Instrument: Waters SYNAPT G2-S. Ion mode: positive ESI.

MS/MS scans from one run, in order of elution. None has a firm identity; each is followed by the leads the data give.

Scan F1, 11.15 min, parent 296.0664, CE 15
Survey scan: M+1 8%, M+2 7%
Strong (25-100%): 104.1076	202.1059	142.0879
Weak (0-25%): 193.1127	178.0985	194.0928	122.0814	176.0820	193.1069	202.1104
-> Fragments with one fitting formula: 122.0814 C4H12NO3+, 104.1076 C5H14NO+.

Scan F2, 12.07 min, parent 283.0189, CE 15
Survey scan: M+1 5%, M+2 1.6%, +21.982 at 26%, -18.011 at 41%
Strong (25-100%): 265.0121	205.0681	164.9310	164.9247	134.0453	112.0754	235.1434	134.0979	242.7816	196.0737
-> Tentative composition C6H13NaO9P+. A better scan would help confirm this. Much of the strong signal is not assigned to this ion.

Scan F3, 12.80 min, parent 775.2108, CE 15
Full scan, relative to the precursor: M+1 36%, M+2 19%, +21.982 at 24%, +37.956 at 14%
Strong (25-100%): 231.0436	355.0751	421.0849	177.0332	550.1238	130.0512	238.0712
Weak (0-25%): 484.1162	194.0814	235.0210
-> Tentative composition C26H43N6O17S2+.
Fragment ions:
  130.0512: C5H8NO3+
  194.0814: C10H12NO3+
  238.0712: C11H12NO5+
Candidates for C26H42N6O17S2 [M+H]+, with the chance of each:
  NC(CCC(=O)NC(CSSCC(NC(=O)CCC(NCC(=O)C(O)C(O)C(O)CO)C(=O)O)C(=O)NCC(=O)O)C(=O)NCC(=O)O)C(=O)O (in silico): 17%
  something else: 83%

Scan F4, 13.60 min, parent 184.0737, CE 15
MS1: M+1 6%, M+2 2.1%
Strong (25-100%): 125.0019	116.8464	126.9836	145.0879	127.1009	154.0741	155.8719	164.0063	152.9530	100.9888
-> The ion is C5H15NO4P+. A better scan would help confirm this. Much of the strong signal is not assigned to this ion.

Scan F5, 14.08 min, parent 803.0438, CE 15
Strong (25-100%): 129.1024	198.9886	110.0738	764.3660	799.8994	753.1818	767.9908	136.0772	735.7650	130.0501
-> Fragments with one fitting formula: 130.0501 C5H8NO3+. The spectrum may be mixed.

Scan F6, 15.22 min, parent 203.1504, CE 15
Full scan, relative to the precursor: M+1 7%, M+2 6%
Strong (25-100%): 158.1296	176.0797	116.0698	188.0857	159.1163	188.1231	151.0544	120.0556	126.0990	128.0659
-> Losses from the precursor: CH3NO to 158.1296. Fragments with one fitting formula: 158.1296 C7H16N3O+.

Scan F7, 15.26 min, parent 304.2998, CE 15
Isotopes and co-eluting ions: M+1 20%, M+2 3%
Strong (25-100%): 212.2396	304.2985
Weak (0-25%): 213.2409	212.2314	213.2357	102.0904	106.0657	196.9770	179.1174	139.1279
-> The ion is C21H38N+. Much of the strong signal is not assigned to this ion.

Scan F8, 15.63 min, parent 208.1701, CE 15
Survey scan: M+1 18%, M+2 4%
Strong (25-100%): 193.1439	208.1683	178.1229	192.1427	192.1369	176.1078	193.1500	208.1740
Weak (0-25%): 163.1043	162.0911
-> The ion is C13H22NO+. A better scan would help confirm this. Much of the strong signal is not assigned to this ion.

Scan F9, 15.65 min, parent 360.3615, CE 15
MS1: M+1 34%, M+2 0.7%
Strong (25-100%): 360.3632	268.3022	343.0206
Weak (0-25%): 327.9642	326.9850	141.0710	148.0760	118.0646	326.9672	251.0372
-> Tentative composition C25H46N+. A better scan would help confirm this. Much of the strong signal is not assigned to this ion.

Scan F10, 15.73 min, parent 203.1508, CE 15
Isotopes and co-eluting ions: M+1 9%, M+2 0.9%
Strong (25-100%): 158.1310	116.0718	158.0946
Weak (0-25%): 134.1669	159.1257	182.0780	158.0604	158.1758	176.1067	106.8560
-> Losses from the precursor: CH3NO to 158.1310, C2H7N to 158.0946.

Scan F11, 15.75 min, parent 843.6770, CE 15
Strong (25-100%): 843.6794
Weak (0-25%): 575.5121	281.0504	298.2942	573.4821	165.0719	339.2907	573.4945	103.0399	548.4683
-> Fragments with one fitting formula: 103.0399 C4H7O3+. The spectrum may be mixed.

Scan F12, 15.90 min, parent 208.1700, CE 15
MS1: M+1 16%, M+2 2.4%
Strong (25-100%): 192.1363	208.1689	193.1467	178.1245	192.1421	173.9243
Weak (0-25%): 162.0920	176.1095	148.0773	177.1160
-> The ion is C13H22NO+. A better scan would help confirm this. Much of the strong signal is not assigned to this ion.

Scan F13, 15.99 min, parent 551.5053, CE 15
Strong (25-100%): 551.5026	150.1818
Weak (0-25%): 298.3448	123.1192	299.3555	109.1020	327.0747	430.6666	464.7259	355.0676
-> Fragments with one fitting formula: 109.1020 C8H13+. The spectrum may be mixed.

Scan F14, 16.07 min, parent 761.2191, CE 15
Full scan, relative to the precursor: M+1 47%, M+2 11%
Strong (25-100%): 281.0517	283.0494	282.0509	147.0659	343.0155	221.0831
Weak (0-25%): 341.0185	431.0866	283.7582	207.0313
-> Fragments with one fitting formula: 147.0659 C6H11O4+.

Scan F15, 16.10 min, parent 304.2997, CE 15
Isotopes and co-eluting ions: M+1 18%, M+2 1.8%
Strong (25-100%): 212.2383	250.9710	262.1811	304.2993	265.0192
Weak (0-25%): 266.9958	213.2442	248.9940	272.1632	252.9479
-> Likely Benzododecinium, CCCCCCCCCCCC[N+](C)(C)Cc1ccccc1 or a close isomer (C21H38N, [M]+). Much of the strong signal is not assigned to this ion.

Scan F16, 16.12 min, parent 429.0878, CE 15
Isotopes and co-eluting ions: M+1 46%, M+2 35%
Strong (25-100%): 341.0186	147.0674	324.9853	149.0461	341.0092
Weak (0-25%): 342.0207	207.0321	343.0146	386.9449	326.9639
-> Fragments with one fitting formula: 149.0461 C6H5N4O+, 147.0674 C7H7N4+.

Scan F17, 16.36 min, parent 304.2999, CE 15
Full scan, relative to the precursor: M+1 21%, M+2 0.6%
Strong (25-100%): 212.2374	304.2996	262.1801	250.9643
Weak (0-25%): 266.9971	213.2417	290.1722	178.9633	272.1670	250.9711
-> [M]+ of C21H38N; a weak lead is Benzododecinium, CCCCCCCCCCCC[N+](C)(C)Cc1ccccc1 or something close to it. Much of the strong signal is not assigned to this ion.

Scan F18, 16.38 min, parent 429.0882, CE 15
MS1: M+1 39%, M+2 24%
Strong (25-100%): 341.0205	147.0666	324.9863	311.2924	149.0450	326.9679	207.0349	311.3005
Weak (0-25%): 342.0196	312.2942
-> Fragments with one fitting formula: 149.0450 C5H9O5+.

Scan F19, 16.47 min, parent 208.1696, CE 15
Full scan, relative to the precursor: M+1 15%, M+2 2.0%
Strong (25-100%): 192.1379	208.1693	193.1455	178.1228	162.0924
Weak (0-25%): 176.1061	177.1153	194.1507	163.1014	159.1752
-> The ion is C13H22NO+. Another ion of the same compound would help confirm this.

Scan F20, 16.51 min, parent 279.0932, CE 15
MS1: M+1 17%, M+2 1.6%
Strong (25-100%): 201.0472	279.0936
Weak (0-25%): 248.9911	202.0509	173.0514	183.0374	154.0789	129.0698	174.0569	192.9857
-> [M+H]+ of C18H15OP, probably Triphenylphosphine oxide, O=P(c1ccccc1)(c1ccccc1)c1ccccc1. Likely class: Benzene and substituted derivatives. A better scan would help confirm this.
Fragment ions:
  201.0472: C12H10OP+ (piece *P(=O)(c1ccccc1)c1ccccc1)
  279.0936: C18H16OP+ precursor
Candidates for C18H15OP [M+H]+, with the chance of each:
  Triphenylphosphine oxide, O=P(c1ccccc1)(c1ccccc1)c1ccccc1: 78%
  something else: 22%

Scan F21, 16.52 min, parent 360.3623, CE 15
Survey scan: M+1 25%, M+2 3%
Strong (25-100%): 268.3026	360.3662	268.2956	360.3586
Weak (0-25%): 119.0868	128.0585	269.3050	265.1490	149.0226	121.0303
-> Tentative composition C25H46N+.

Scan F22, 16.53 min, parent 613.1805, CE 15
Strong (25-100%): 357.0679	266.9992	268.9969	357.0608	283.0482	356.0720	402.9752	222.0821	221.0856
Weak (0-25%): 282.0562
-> Tentative formulas, best first: C25H33N4O12S+ 0.08.

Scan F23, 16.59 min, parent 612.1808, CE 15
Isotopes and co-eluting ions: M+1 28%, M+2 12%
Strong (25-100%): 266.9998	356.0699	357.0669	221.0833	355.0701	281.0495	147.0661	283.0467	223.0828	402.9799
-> Fragments with one fitting formula: 147.0661 C6H11O4+.

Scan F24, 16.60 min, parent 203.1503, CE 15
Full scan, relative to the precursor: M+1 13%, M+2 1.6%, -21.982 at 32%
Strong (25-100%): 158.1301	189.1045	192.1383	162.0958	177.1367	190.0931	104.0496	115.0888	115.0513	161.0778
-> Losses from the precursor: CH3NO to 158.1301. Fragments with one fitting formula: 115.0513 C4H7N2O2+.

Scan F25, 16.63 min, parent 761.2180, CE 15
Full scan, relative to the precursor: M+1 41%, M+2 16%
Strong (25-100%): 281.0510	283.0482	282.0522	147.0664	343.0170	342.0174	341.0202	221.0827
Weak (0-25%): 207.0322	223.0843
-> Likely siloxane background ion. A better scan would help confirm this.

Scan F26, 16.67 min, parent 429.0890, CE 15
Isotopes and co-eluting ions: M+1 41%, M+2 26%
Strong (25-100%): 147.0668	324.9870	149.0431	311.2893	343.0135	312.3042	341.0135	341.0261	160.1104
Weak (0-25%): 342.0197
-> Fragments with one fitting formula: 147.0668 C7H7N4+.

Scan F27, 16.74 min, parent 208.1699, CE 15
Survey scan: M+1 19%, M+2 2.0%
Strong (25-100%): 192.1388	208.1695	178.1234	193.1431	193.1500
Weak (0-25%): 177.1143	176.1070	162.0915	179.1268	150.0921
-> Fragments with one fitting formula: 150.0921 C9H12NO+.

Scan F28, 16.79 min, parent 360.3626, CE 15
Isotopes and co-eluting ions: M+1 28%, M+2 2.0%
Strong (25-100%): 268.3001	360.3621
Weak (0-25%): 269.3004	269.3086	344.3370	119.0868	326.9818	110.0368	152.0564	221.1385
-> [M]+ of C25H46N; a weak lead is Cetalkonium, CCCCCCCCCCCCCCCC[N+](C)(C)Cc1ccccc1 or something close to it. Likely class: Benzene and substituted derivatives.
Fragment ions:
  119.0868: C9H11+
  268.3001: C18H38N+ (C7H8 lost)
  360.3621: C25H46N+ precursor
Candidates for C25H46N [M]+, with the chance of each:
  Cetalkonium, CCCCCCCCCCCCCCCC[N+](C)(C)Cc1ccccc1: 56%
  something else: 44%

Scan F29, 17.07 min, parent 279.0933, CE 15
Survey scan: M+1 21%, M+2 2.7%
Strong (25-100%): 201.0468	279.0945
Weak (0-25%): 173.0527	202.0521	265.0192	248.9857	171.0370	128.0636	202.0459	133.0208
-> Likely formula C18H15OP ([M+H]+, ion C18H16OP+). Likely class: Benzene and substituted derivatives. A better scan would help confirm this.
Fragment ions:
  201.0468: C12H10OP+ (C6H6 lost)
  279.0945: C18H16OP+ precursor
Candidates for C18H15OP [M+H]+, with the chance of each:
  Triphenylphosphine oxide, O=P(c1ccccc1)(c1ccccc1)c1ccccc1: 10%
  something else: 90%

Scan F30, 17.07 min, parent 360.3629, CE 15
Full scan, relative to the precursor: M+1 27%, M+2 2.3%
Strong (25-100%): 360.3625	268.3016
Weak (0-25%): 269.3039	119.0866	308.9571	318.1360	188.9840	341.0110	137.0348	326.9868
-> [M]+ of C25H46N; a weak lead is Cetalkonium, CCCCCCCCCCCCCCCC[N+](C)(C)Cc1ccccc1 or something close to it. Likely class: Benzene and substituted derivatives.
Fragment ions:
  119.0866: C9H11+
  268.3016: C18H38N+ (C7H8 lost)
  360.3625: C25H46N+ precursor
Candidates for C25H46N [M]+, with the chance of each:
  Cetalkonium, CCCCCCCCCCCCCCCC[N+](C)(C)Cc1ccccc1: 56%
  something else: 44%

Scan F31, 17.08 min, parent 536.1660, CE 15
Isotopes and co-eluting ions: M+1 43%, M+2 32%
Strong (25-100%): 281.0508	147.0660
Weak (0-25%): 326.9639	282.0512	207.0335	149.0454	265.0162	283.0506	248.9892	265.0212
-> Likely siloxane background ion.

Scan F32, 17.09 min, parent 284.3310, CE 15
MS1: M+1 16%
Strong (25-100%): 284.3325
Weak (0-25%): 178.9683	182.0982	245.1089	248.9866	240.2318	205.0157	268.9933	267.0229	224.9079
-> Unknown.

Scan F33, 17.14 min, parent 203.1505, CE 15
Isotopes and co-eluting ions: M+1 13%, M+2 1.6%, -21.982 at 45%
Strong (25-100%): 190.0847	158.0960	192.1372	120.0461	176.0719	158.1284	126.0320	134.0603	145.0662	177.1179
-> Unassigned.

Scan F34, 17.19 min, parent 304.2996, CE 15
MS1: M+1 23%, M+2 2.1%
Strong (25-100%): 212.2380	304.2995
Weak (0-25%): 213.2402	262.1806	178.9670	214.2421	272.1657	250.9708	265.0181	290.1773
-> [M]+ of C21H38N; a weak lead is Benzododecinium, CCCCCCCCCCCC[N+](C)(C)Cc1ccccc1 or something close to it. A better scan would help confirm this.
Fragment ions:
  212.2380: C14H30N+ (C7H8 lost)
  304.2995: C21H38N+ precursor
Candidates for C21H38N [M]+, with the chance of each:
  Benzododecinium, CCCCCCCCCCCC[N+](C)(C)Cc1ccccc1: 52%
  something else: 48%
